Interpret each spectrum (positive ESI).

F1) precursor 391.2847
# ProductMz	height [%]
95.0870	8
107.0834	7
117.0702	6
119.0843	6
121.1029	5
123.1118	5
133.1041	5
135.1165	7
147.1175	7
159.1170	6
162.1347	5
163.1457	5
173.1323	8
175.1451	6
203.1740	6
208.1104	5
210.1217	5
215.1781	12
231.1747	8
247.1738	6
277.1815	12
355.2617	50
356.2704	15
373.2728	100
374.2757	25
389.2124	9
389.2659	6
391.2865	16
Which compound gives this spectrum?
[M+H-H2O]+ of C24H40O5; a weak lead is cholic acid, CC(CCC(=O)O)C1CCC2C3C(O)CC4CC(O)CCC4(C)C3CC(O)C12C or something close to it. Estimated probability 0.55. tR 5.6 min.
Candidates, with the chance of each: 3beta-Hydroxy-11-oxo-5beta-cholan-24-oic Acid, CC(CCC(=O)O)C1CCC2C3CCC4CC(O)CCC4(C)C3C(=O)CC12C as [M+H]+: 0.06; cholic acid, CC(CCC(=O)O)C1CCC2C3C(O)CC4CC(O)CCC4(C)C3CC(O)C12C as [M+H-H2O]+: 0.04; 3a,7k-chenodeoxy-cholic-acid, CC(CCC(=O)O)C1CCC2C3C(=O)CC4CC(O)CCC4(C)C3CCC12C as [M+H]+: 0.04; not listed: 0.86
Assigned peaks: 117.0702 C9H9+; 135.1165 C10H15+; 147.1175 C11H15+; 159.1170 C12H15+; 173.1323 C13H17+; 215.1781 C16H23+ loss of C8H16O4; 231.1747 C16H23O+ loss of C8H16O3; 355.2617 C24H35O2+ loss of 2 H2O; 356.2704 C24H36O2+•; 373.2728 C24H37O3+ loss of H2O; 391.2865 precursor

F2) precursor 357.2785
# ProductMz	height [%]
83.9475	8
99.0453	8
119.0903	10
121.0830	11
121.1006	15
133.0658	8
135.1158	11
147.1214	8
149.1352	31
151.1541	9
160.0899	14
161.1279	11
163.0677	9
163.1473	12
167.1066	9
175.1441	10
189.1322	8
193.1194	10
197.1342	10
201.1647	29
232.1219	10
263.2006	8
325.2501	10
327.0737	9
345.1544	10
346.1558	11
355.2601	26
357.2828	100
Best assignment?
Small ions: 167.1066 C10H15O2+, 163.1473 C12H19+, 121.1006 C9H13+. Formula: undetermined. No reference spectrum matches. tR 5.6 min.

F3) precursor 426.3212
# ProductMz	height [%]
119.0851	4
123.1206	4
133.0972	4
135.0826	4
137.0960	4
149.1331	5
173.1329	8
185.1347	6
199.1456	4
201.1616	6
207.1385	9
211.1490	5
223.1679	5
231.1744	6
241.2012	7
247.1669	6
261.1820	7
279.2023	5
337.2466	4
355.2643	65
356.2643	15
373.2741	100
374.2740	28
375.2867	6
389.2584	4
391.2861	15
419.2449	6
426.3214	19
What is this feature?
Ion formula C24H44NO5+; adduct and structure open. A better scan would help confirm this. tR 5.6 min.

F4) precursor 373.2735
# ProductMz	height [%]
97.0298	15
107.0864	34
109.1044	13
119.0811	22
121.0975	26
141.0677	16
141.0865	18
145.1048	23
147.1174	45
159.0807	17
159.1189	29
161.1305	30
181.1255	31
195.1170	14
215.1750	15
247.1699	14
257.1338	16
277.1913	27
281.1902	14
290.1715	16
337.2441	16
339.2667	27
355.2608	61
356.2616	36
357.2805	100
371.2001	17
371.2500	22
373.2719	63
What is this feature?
Small ions: 121.0975 C4H13N2O2+, 119.0811 C4H11N2O2+. Formula: undetermined. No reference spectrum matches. tR 5.7 min.

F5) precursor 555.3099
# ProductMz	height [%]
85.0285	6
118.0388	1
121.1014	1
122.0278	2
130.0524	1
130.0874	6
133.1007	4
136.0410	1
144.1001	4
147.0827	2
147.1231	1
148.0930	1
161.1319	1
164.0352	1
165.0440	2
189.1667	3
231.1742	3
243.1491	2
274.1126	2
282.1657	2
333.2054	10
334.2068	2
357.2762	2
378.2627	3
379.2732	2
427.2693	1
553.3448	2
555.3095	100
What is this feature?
Ion formula probably C28H47N2O7S+. Another ion of the same compound would help confirm this. Estimated probability 0.52. tR 5.6 min.
Assigned peaks: 85.0285 C4H5O2+; 121.1014 C9H13+; 122.0278 C3H8NO2S+; 130.0524 C8H6N2+•; 133.1007 C10H13+; 147.0827 C7H15OS+; 161.1319 C12H17+; 189.1667 C11H25S+; 231.1742 C16H23O+; 243.1491 C15H19N2O+; 274.1126 C15H18N2OS+•; 333.2054 C20H29O4+; 378.2627 C22H36NO4+ loss of C6H11NO3S; 379.2732 C25H35N2O+ loss of C3H12O6S; 427.2693 C23H39O7+ loss of C5H8N2S; 555.3095 precursor

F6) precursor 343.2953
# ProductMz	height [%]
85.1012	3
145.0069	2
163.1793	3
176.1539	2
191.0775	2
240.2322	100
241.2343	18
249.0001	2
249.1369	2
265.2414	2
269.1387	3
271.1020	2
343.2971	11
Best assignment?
Ranked ion formulas (unconfirmed): C19H39N2O3+ 0.19. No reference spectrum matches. tR 5.6 min.

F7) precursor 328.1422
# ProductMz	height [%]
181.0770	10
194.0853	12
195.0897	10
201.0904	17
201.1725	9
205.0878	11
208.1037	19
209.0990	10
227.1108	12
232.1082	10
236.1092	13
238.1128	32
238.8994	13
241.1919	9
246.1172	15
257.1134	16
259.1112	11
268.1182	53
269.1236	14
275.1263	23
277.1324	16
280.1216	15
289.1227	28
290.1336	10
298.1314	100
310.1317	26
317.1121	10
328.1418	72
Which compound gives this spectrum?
Precursor loses H2O to 310.1317, CH2O to 298.1314. Formula: undetermined. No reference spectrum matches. tR 5.6 min.

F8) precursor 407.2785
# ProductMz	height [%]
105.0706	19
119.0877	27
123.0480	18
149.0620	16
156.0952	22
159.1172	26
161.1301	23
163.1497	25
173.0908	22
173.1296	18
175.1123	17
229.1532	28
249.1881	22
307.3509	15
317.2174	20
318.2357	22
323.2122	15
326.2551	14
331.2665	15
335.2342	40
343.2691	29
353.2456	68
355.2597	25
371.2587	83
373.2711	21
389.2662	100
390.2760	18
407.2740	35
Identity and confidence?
C24H39O5+; most likely C24H38O5 as [M+H]+. No structure assigned. tR 5.5 min.

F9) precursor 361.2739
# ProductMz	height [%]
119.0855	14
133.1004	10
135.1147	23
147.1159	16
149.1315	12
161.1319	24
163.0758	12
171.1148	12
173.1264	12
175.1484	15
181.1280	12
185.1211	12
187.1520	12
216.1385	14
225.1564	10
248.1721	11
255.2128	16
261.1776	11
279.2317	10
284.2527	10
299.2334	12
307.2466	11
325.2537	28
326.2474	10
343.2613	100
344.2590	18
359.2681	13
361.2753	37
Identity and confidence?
Ion formula C23H37O3+; adduct and structure open. tR 5.6 min.

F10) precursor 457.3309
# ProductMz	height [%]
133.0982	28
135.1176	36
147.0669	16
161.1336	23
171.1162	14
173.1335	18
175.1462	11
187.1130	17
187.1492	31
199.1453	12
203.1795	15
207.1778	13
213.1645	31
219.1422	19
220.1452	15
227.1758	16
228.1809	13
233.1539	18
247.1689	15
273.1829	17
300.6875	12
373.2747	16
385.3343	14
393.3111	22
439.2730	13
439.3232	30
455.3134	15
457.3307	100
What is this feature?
Ion formula probably C29H45O4+. tR 5.6 min.

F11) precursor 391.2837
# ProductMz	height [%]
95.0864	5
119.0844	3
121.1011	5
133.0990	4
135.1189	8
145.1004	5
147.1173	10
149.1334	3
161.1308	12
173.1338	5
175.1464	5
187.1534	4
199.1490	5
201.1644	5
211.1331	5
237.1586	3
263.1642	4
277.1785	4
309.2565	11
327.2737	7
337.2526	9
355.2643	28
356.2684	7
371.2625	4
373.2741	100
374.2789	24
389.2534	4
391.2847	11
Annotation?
[M+H-H2O]+ of C24H40O5; a weak lead is cholic acid, CC(CCC(=O)O)C1CCC2C3C(O)CC4CC(O)CCC4(C)C3CC(O)C12C or something close to it. Estimated probability 0.56. tR 5.6 min.
Candidates, with the chance of each: 3beta-Hydroxy-11-oxo-5beta-cholan-24-oic Acid, CC(CCC(=O)O)C1CCC2C3CCC4CC(O)CCC4(C)C3C(=O)CC12C as [M+H]+: 0.06; cholic acid, CC(CCC(=O)O)C1CCC2C3C(O)CC4CC(O)CCC4(C)C3CC(O)C12C as [M+H-H2O]+: 0.04; 3a,7k-chenodeoxy-cholic-acid, CC(CCC(=O)O)C1CCC2C3C(=O)CC4CC(O)CCC4(C)C3CCC12C as [M+H]+: 0.04; not listed: 0.86
Assigned peaks: 121.1011 C9H13+; 145.1004 C11H13+; 147.1173 C11H15+; 201.1644 C15H21+ loss of C9H18O4; 211.1331 C12H19O3+ loss of C12H20O; 277.1785 C17H25O3+ loss of C7H14O; 309.2565 C23H33+ loss of CH6O4; 337.2526 C24H33O+ loss of 3 H2O; 373.2741 C24H37O3+ loss of H2O; 391.2847 precursor

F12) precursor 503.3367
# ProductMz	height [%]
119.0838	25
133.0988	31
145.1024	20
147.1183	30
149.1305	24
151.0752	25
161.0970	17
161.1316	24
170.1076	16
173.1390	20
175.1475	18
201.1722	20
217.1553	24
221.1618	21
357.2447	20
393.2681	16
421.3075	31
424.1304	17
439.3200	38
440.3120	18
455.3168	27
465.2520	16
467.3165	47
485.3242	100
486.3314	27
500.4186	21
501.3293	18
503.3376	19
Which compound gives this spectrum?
Ion formula C30H47O6+; adduct and structure open. tR 5.5 min.

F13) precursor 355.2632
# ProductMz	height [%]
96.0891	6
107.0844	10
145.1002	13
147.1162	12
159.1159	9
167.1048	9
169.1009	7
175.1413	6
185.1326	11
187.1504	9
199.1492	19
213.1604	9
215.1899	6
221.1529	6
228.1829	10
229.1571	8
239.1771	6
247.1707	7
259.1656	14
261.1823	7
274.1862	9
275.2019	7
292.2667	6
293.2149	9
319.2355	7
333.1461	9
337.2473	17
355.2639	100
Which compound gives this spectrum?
Ion formula probably C24H35O2+. Possibly formed in the source. tR 5.6 min.

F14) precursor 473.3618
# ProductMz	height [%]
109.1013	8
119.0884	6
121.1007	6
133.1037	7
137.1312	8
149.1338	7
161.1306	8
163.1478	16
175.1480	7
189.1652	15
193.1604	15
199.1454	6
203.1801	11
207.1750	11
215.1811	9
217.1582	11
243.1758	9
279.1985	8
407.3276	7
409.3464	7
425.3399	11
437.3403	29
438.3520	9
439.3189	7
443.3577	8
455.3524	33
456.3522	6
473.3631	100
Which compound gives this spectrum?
Ion formula C30H49O4+; adduct and structure open. tR 5.7 min.

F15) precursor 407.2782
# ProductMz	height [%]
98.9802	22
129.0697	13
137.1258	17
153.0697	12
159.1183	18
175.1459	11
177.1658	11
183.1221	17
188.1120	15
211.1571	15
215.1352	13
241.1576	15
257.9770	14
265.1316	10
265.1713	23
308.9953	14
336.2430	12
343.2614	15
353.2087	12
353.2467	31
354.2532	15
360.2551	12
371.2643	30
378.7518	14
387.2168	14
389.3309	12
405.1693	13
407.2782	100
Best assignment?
Ion formula probably C24H39O5+. Much of the strong signal is not assigned to this ion. tR 5.7 min.

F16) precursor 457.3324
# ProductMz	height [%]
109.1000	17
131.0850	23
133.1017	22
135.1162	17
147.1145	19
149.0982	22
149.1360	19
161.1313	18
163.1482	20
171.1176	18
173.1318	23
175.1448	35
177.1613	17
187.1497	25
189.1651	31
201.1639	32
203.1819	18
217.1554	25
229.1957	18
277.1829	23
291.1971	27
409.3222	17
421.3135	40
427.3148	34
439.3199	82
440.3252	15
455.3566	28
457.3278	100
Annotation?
Ion formula C29H45O4+; adduct and structure open. A better scan would help confirm this. tR 5.6 min.

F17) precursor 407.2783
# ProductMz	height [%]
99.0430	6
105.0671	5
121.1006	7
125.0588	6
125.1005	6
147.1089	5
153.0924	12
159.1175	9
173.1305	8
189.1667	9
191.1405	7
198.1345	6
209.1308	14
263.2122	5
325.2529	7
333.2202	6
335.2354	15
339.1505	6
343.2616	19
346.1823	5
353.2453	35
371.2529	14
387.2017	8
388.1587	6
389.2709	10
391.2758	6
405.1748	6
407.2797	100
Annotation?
C24H39O5+; most likely C24H38O5 as [M+H]+. No structure assigned. tR 5.6 min.

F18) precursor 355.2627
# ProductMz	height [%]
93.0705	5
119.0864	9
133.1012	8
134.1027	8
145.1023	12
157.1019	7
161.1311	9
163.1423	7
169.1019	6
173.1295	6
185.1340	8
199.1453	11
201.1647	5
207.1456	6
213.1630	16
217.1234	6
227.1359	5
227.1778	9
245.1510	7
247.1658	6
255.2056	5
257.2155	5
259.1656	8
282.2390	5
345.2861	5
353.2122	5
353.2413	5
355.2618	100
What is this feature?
Ion formula C24H35O2+; adduct and structure open. Possibly formed in the source. tR 5.6 min.

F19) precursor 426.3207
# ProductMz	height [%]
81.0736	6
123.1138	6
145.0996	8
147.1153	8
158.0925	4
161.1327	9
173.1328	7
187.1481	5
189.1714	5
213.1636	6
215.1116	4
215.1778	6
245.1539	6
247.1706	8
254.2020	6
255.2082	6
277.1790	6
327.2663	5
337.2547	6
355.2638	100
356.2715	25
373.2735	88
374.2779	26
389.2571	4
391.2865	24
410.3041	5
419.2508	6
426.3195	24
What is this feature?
C24H44NO5+; most likely C24H40O5 as [M+NH4]+. No structure assigned. A better scan would help confirm this. Estimated probability 0.76. tR 5.6 min.
Candidates for C24H40O5 [M+NH4]+, with the chance of each: cholic acid, CC(CCC(=O)O)C1CCC2C3C(O)CC4CC(O)CCC4(C)C3CC(O)C12C: 0.23; 1,3,12-Trihydroxycholan-24-oic acid, CC(CCC(=O)O)C1CCC2C3CCC4CC(O)CC(O)C4(C)C3CC(O)C12C: 0.05; 1beta,3alpha,7alpha-Trihydroxy-5beta-cholan-24-oic Acid, CC(CCC(=O)O)C1CCC2C3C(O)CC4CC(O)CC(O)C4(C)C3CCC12C: 0.05; not listed: 0.67
Assigned peaks: 161.1327 C12H17+; 173.1328 C13H17+; 187.1481 C14H19+; 213.1636 C16H21+; 355.2638 C24H35O2+ loss of H9NO3; 356.2715 C24H36O2+•; 373.2735 C24H37O3+ loss of 2 H2O + NH3; 426.3195 precursor

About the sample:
Sample origin: Mus musculus
MS platform: Bruker impact HD (Q-TOF)
Time: embryonic day 15.5
Study: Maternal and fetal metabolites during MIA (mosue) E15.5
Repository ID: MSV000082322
